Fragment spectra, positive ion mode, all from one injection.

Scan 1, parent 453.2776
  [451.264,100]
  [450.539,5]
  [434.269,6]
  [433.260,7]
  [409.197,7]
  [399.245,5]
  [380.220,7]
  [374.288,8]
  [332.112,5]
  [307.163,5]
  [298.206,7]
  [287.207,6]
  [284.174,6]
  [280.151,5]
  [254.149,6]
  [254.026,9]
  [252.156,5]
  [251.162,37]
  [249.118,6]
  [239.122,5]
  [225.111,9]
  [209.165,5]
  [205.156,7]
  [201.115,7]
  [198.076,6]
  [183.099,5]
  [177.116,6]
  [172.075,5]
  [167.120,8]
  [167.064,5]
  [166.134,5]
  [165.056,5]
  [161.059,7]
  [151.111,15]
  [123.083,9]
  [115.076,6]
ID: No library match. Ranked ion formulas (unconfirmed): C24H41N2O4S+, score 0.13. RT = 3.9 min

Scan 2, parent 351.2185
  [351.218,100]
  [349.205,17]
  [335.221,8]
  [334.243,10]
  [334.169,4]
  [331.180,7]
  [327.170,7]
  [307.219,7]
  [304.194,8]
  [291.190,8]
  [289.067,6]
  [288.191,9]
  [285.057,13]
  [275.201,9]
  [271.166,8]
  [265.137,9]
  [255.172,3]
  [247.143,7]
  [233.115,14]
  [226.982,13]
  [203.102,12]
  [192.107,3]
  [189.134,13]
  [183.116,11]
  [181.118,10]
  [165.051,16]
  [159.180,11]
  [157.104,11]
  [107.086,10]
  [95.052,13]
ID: Tentative composition C20H31O5+. This scan alone may not settle the call. RT = 4.3 min

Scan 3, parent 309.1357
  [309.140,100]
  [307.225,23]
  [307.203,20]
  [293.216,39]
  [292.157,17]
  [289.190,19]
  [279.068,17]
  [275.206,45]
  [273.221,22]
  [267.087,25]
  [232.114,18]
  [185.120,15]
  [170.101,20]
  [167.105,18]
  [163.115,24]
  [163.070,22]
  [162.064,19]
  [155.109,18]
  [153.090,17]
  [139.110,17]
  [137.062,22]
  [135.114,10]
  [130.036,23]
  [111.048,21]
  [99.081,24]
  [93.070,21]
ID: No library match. No formula scored well. Precursor loses C3H6 to 267.087. Fragments with one fitting formula: 93.070 C7H9+. RT = 4.6 min

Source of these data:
Sample origin: Homo sapiens
Mass spectrometer: maXis
Preparation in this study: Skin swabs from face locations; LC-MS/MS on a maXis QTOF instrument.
Time: day 1, 24 hours after first use
Treatment: Colgate facial cleanser
Material: facial skin swab
Data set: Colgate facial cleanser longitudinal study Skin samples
